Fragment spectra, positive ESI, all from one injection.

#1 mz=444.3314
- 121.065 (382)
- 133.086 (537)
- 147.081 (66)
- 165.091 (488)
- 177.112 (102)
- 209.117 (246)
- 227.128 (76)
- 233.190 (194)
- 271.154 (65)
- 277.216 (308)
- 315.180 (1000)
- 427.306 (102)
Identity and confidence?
Likely CC(C)(C)CC(C)(C)c1ccc(OCCOCCOCCOCCOCCO)cc1 (C24H42O6, [M+NH4]+). Confidence 0.71. Observed at 6.1 min.
Ranked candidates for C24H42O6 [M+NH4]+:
CC(C)(C)CC(C)(C)c1ccc(OCCOCCOCCOCCOCCO)cc1: 0.71
CCCCCC(C)(C)c1ccc(OCCOCCOCCOCCOCCO)cc1: 0.04
none of these: 0.25
Assigned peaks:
427.306 C24H43O6+ loss of NH3
315.180 C16H27O6+ (*c1ccc(OCCOCCOCCOCCOCCO)cc1)
271.154 C14H23O5+
233.190 C16H25O+ (*CCOc1ccc(C(C)(C)CC(C)(C)C)cc1)
227.128 C12H19O4+
209.117 C12H17O3+
165.091 C10H13O2+
147.081 C10H11O+
121.065 C8H9O+

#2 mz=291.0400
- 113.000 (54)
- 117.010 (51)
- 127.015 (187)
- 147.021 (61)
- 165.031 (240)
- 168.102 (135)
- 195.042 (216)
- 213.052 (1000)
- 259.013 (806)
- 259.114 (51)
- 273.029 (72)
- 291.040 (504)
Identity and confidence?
Likely metal adduct ion. Confidence 0.50. Observed at 2.4 min.

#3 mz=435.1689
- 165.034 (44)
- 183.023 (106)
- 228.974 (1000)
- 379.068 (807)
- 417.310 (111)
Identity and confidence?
Tentative composition C19H33O7P2+. This scan alone may not settle the call. Some main peaks are unassigned, so the spectrum may be mixed. Observed at 6.9 min.

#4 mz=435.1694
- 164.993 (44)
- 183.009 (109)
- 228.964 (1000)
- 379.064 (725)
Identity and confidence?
Tentative composition C19H33O7P2+. This scan alone may not settle the call. Observed at 4.7 min.

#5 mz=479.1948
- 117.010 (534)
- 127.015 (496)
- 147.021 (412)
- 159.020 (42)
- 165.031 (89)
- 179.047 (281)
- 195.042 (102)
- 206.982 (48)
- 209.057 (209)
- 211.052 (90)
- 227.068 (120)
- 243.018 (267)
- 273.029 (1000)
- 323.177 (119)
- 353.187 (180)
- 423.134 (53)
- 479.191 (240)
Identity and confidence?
Likely formula C21H36O8P2 ([M+H]+, ion C21H37O8P2+). Confidence 0.81. Observed at 6.4 min.
Ranked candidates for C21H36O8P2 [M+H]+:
COP(=O)(OC)OCC1(CO)COP(Oc2ccc(C(C)(C)C)cc2C(C)(C)C)OC1 (in silico): 0.13
none of these: 0.87
Assigned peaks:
479.191 C21H37O8P2+ (precursor)
423.134 C17H29O8P2+ loss of C4H8
353.187 C19H30O4P+
323.177 C18H28O3P+
273.029 C7H15O7P2+
243.018 C6H13O6P2+
211.052 C10H12O3P+
209.057 C7H14O5P+
206.982 C2H9O7P2+
195.042 C6H12O5P+
179.047 C6H12O4P+
165.031 C5H10O4P+
159.020 C6H8O3P+
147.021 C5H8O3P+
127.015 C2H8O4P+

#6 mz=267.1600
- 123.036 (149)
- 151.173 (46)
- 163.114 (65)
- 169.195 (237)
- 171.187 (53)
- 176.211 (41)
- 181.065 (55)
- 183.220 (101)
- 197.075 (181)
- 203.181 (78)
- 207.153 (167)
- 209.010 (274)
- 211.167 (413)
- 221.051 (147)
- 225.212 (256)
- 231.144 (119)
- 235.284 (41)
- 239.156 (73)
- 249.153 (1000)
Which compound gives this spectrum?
Unknown. Observed at 7.3 min.

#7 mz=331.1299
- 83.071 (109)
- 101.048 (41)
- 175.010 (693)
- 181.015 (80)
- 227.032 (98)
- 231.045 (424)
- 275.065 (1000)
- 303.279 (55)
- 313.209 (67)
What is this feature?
Tentative composition C17H19N2O5+. Confidence 0.68. Observed at 4.6 min.
Assigned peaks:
275.065 C13H11N2O5+ loss of C4H8
227.032 C13H7O4+

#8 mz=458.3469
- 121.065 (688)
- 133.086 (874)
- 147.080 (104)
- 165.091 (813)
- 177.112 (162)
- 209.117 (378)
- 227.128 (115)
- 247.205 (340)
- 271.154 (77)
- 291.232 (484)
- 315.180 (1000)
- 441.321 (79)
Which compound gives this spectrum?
Tentatively CCCCCCC(C)(C)c1ccc(OCCOCCOCCOCCOCCO)cc1 or a related isomer (C25H44O6, [M+NH4]+). This scan alone may not settle the call. Confidence 0.52. Observed at 6.8 min.
Ranked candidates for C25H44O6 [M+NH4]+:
CCCCCCC(C)(C)c1ccc(OCCOCCOCCOCCOCCO)cc1: 0.39
CCCCCCCCCc1ccc(OCCOCCOCCOCCOCCO)cc1: 0.10
CCCCCC(C)(CC)c1ccc(OCCOCCOCCOCCOCCO)cc1: 0.04
CCC(C)CCC(CC)c1ccc(OCCOCCOCCOCCOCCO)cc1: 0.04
none of these: 0.43
Assigned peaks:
441.321 C25H45O6+ loss of NH3
315.180 C16H27O6+
271.154 C14H23O5+
247.205 C17H27O+
227.128 C12H19O4+
209.117 C12H17O3+
165.091 C10H13O2+
147.080 C10H11O+
121.065 C8H9O+

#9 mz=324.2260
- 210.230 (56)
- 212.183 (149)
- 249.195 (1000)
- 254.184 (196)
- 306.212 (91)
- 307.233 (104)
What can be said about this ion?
Neutral losses: C2H5NO2 to 249.195. Candidate ion formulas, none certain: C17H30N3O3+, score 0.23. Observed at 3.0 min.

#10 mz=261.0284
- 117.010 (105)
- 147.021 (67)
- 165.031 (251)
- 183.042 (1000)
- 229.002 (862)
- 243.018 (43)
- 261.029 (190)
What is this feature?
Likely metal adduct ion. Confidence 0.72. Observed at 2.3 min.

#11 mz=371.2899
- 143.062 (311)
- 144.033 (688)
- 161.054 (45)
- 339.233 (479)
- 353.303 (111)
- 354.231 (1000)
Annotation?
The ion is C20H39N2O4+. This scan alone may not settle the call. Some main peaks are unassigned, so the spectrum may be mixed. Observed at 6.9 min.

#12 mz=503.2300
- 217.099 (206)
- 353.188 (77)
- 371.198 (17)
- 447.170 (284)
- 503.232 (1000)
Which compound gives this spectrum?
Tentative composition C25H35N4O5S+. This scan alone may not settle the call. Confidence 0.72. Observed at 5.4 min.
Assigned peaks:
503.232 C25H35N4O5S+ (precursor)
447.170 C21H27N4O5S+ loss of C4H8
217.099 C12H13N2O2+

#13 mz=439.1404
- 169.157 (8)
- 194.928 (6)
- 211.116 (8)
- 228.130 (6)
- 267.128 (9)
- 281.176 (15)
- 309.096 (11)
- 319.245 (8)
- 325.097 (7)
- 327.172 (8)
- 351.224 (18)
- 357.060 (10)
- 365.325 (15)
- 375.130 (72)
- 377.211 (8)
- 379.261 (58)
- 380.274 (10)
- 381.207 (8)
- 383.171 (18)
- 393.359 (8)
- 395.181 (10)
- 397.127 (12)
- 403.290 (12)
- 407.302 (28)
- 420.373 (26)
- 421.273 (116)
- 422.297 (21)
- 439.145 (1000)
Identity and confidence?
Tentative composition C19H30NaO6P2+. This ion alone may not settle the call. Observed at 6.5 min.

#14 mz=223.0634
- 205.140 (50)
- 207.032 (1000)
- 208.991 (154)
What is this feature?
Tentative composition C11H12ClN2O+. Confidence 0.57. Observed at 7.3 min.
Assigned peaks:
207.032 C10H8ClN2O+ loss of CH4

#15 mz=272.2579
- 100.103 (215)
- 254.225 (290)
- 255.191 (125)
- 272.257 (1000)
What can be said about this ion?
Tentative composition C16H34NO2+. Observed at 5.5 min.

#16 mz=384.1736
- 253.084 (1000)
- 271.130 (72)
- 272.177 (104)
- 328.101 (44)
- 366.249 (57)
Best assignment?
Likely Quetiapine, OCCOCCN1CCN(C2=Nc3ccccc3Sc3ccccc32)CC1 (C21H25N3O2S, [M+H]+). Confidence 0.71. Observed at 3.8 min.
Ranked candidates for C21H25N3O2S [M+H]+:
Quetiapine, OCCOCCN1CCN(C2=Nc3ccccc3Sc3ccccc32)CC1: 0.71
none of these: 0.29
Assigned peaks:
272.177 C16H22N3O+

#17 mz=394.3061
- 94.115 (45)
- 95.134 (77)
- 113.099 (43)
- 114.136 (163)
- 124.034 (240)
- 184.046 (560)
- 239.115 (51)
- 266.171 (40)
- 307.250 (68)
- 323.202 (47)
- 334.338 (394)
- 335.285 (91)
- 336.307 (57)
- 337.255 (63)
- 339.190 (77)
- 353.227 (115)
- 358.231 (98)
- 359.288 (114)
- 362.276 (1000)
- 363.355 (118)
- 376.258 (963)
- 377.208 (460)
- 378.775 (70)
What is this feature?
The ion is C22H40N3O3+. This scan alone may not settle the call. Observed at 7.1 min.

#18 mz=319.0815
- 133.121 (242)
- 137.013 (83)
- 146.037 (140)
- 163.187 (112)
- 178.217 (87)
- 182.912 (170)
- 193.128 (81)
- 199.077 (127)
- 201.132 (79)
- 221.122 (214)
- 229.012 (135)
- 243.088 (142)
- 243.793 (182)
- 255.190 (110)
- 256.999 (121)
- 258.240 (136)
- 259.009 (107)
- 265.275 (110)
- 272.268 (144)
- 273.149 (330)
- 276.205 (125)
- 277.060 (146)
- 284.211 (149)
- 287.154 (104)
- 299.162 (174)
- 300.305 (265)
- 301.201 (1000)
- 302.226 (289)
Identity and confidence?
Tentative composition C16H15O7+. Some main peaks are unassigned, so the spectrum may be mixed. Observed at 2.3 min.

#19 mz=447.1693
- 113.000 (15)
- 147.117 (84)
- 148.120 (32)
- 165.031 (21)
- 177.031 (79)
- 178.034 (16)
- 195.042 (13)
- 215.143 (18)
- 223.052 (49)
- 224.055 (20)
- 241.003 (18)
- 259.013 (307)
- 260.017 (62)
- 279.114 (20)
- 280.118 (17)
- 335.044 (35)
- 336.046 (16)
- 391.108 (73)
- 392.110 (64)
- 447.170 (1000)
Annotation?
Neutral losses: C4H8 to 391.108. By mass alone: 147.117 C11H15+. Observed at 6.6 min.

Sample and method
Instrument: LTQ Velos ETD
Sample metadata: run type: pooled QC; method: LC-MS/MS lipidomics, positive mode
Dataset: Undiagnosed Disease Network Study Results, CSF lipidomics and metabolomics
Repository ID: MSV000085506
